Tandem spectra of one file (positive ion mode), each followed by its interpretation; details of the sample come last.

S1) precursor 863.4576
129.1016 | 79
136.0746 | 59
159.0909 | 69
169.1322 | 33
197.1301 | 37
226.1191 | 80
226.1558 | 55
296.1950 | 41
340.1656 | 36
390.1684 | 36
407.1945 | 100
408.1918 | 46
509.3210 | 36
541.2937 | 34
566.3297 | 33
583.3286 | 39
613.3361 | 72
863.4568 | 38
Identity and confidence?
Small ions: 159.0909 C10H11N2+. Often a marker: 159.0909 (tryptophan immonium); isomers are possible. Eluted at 4.9 min.

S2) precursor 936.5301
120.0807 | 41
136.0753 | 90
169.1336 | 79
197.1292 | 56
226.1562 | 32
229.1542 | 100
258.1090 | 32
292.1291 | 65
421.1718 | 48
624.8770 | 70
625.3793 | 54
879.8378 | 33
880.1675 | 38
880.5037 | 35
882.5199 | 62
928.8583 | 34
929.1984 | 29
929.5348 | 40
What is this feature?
Small ions: 120.0807 C8H10N+. Often a marker: 120.0807 (phenylalanine immonium); isomers are possible. Eluted at 4.9 min.

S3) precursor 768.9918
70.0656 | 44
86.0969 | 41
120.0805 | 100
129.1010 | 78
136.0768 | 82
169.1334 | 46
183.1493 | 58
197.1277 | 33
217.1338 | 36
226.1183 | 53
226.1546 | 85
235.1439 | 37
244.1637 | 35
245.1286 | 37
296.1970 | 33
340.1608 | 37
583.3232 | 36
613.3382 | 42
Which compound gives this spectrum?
Small ions: 120.0805 C8H10N+, 86.0969 C5H12N+, 70.0656 C4H8N+. Often a marker: 120.0805 (phenylalanine immonium), 86.0969 (leucine or isoleucine immonium), 70.0656 (proline immonium); isomers are possible. Eluted at 5.0 min.

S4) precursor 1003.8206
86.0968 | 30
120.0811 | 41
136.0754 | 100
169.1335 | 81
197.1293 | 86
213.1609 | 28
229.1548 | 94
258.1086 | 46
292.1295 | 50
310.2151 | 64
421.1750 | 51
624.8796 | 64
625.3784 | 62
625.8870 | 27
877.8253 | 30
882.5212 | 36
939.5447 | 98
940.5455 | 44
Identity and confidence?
Small ions: 120.0811 C8H10N+, 86.0968 C5H12N+. Often a marker: 120.0811 (phenylalanine immonium), 86.0968 (leucine or isoleucine immonium); isomers are possible. Eluted at 5.0 min.

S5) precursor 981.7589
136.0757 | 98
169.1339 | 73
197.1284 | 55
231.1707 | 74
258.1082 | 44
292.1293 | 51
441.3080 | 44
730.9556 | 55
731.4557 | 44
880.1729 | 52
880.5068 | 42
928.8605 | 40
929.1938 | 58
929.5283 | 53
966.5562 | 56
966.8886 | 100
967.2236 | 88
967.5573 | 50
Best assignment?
Small ions: 169.1339 C9H17N2O+. Eluted at 5.0 min.

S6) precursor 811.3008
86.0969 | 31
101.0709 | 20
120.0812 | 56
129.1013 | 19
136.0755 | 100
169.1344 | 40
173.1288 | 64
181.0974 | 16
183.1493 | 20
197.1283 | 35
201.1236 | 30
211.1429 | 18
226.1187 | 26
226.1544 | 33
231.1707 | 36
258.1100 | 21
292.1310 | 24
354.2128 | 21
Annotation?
Small ions: 120.0812 C8H10N+, 101.0709 C4H9N2O+, 86.0969 C5H12N+. Often a marker: 120.0812 (phenylalanine immonium), 86.0969 (leucine or isoleucine immonium); isomers are possible. Eluted at 5.0 min.

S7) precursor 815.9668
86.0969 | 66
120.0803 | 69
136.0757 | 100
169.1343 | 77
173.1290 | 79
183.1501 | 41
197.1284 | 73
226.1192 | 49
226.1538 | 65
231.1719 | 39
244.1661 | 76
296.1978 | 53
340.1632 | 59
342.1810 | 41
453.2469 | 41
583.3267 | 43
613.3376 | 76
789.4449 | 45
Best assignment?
Small ions: 169.1343 C9H17N2O+, 120.0803 C8H10N+, 86.0969 C5H12N+. Often a marker: 120.0803 (phenylalanine immonium), 86.0969 (leucine or isoleucine immonium); isomers are possible. Eluted at 5.1 min.

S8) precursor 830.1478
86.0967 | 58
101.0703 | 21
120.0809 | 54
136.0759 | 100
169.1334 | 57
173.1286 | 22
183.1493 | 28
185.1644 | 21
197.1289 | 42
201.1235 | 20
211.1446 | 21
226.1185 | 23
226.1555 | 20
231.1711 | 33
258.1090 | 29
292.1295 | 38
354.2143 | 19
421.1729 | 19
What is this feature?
Small ions: 136.0759 C8H10NO+, 120.0809 C8H10N+, 101.0703 C4H9N2O+, 86.0967 C5H12N+. Often a marker: 136.0759 (tyrosine immonium), 120.0809 (phenylalanine immonium), 86.0967 (leucine or isoleucine immonium); isomers are possible. Eluted at 5.1 min.

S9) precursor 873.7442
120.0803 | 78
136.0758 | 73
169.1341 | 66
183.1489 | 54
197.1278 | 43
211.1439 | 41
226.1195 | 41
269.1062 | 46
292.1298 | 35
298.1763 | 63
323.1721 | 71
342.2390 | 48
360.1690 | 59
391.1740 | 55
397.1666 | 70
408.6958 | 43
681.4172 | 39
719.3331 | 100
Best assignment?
Small ions: 169.1341 C9H17N2O+, 120.0803 C8H10N+. Often a marker: 120.0803 (phenylalanine immonium); isomers are possible. Eluted at 5.1 min.

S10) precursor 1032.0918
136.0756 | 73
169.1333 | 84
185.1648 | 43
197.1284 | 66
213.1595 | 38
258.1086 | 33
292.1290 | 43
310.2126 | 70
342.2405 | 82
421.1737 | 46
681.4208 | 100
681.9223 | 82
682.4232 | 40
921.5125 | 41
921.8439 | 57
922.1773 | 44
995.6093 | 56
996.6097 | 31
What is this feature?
Unknown. Eluted at 5.1 min.

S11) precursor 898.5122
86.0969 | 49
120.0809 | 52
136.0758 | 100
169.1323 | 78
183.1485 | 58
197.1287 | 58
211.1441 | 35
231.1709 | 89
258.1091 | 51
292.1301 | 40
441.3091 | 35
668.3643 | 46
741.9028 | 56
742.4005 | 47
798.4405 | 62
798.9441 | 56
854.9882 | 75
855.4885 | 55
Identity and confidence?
Small ions: 120.0809 C8H10N+, 86.0969 C5H12N+. Often a marker: 120.0809 (phenylalanine immonium), 86.0969 (leucine or isoleucine immonium); isomers are possible. Eluted at 5.1 min.

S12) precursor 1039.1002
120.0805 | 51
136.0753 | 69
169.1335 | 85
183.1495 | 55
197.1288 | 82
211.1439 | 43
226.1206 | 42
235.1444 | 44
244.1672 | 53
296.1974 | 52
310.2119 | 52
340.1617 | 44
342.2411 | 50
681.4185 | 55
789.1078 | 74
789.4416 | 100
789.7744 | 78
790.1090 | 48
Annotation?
Small ions: 120.0805 C8H10N+. Often a marker: 120.0805 (phenylalanine immonium); isomers are possible. Eluted at 5.1 min.

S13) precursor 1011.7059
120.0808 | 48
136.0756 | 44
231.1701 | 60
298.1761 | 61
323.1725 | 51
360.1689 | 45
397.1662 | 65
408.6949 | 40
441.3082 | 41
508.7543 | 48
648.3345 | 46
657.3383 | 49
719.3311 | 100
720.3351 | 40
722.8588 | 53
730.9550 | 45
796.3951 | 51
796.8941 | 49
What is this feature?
Small ions: 120.0808 C8H10N+. Often a marker: 120.0808 (phenylalanine immonium); isomers are possible. Eluted at 5.1 min.

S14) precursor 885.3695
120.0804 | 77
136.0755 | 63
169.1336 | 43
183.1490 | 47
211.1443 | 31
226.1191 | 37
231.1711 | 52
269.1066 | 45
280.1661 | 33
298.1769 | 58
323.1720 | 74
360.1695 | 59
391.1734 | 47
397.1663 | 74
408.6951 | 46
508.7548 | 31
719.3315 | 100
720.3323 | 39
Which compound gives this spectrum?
Small ions: 120.0804 C8H10N+. Often a marker: 120.0804 (phenylalanine immonium); isomers are possible. Eluted at 5.2 min.

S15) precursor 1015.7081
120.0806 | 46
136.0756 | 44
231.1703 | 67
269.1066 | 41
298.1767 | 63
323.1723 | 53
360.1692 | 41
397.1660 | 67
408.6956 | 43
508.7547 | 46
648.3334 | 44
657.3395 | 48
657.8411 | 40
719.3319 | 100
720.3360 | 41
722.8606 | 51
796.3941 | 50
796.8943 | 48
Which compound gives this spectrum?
Small ions: 120.0806 C8H10N+. Often a marker: 120.0806 (phenylalanine immonium); isomers are possible. Eluted at 5.2 min.

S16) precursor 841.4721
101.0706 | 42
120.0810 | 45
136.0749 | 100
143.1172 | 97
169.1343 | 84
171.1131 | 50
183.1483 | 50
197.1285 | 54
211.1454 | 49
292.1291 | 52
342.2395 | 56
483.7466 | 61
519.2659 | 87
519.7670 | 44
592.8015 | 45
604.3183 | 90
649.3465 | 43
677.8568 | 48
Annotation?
Small ions: 169.1343 C9H17N2O+, 120.0810 C8H10N+, 101.0706 C4H9N2O+. Often a marker: 120.0810 (phenylalanine immonium); isomers are possible. Eluted at 5.2 min.

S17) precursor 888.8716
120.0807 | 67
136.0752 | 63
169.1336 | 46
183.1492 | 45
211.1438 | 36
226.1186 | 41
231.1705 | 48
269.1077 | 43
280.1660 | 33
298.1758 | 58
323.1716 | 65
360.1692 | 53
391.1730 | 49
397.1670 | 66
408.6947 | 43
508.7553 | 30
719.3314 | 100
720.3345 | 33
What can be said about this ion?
Small ions: 120.0807 C8H10N+. Often a marker: 120.0807 (phenylalanine immonium); isomers are possible. Eluted at 5.2 min.

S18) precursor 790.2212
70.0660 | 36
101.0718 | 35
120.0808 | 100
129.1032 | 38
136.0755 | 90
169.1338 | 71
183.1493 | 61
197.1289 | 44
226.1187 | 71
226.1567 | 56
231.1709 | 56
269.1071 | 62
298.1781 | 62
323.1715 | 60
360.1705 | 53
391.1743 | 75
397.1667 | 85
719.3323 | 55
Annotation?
Small ions: 169.1338 C9H17N2O+, 120.0808 C8H10N+, 101.0718 C4H9N2O+, 70.0660 C4H8N+. Often a marker: 120.0808 (phenylalanine immonium), 70.0660 (proline immonium); isomers are possible. Eluted at 5.2 min.

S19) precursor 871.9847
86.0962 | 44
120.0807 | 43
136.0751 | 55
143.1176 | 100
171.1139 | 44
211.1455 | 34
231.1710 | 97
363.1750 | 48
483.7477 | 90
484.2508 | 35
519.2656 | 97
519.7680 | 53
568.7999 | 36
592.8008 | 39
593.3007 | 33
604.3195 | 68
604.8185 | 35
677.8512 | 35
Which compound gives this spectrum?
Small ions: 120.0807 C8H10N+, 86.0962 C5H12N+. Often a marker: 120.0807 (phenylalanine immonium), 86.0962 (leucine or isoleucine immonium); isomers are possible. Eluted at 5.3 min.

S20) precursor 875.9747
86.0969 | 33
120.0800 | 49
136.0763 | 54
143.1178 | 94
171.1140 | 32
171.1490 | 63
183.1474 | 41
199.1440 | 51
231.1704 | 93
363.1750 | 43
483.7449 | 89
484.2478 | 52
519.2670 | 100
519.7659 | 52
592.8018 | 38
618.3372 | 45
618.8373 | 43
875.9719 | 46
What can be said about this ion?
Small ions: 136.0763 C8H10NO+, 120.0800 C8H10N+, 86.0969 C5H12N+. Often a marker: 136.0763 (tyrosine immonium), 120.0800 (phenylalanine immonium), 86.0969 (leucine or isoleucine immonium); isomers are possible. Eluted at 5.3 min.

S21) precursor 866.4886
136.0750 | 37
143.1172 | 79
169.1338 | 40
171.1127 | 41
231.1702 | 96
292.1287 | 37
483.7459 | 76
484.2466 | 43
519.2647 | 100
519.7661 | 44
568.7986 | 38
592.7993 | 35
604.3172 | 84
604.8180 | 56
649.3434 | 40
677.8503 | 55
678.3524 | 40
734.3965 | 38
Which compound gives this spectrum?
Small ions: 169.1338 C9H17N2O+. Eluted at 5.3 min.

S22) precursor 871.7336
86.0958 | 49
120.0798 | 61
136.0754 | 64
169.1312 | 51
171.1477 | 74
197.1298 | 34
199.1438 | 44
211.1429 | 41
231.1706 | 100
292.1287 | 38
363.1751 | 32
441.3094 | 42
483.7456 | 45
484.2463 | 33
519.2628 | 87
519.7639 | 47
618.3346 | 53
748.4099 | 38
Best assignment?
Small ions: 86.0958 C5H12N+. Often a marker: 86.0958 (leucine or isoleucine immonium); isomers are possible. Eluted at 5.3 min.

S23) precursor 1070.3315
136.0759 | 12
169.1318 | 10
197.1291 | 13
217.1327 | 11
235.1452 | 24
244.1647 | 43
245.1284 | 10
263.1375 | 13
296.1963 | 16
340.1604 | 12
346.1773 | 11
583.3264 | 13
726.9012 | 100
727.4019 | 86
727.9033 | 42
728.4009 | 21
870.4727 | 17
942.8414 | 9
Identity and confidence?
Small ions: 136.0759 C8H10NO+. Eluted at 5.4 min.

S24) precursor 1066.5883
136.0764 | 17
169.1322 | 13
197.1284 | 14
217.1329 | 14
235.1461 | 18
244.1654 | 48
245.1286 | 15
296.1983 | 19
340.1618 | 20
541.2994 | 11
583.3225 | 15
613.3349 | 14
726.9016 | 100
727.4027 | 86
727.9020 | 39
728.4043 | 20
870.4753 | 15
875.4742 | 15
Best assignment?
Small ions: 136.0764 C8H10NO+. Often a marker: 136.0764 (tyrosine immonium); isomers are possible. Eluted at 5.4 min.

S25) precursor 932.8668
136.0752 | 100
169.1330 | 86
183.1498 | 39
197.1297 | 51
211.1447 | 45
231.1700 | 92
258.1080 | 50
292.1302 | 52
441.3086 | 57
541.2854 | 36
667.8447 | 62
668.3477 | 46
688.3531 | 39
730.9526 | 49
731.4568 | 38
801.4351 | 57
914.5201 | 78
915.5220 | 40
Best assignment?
No confident match or formula. Eluted at 5.5 min.

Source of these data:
Source given for the study: food metagenome
Mass spectrometer: maXis
Extract: ethanol-water (19:1)
Setting: solid material, frozen
Material: Cheese_goat_hard
Method: C18 reverse phase UHPLC, ESI positive, Bruker maXis impact HD
Dataset: GFOP - Food - Beverage - Data set 1
Keywords: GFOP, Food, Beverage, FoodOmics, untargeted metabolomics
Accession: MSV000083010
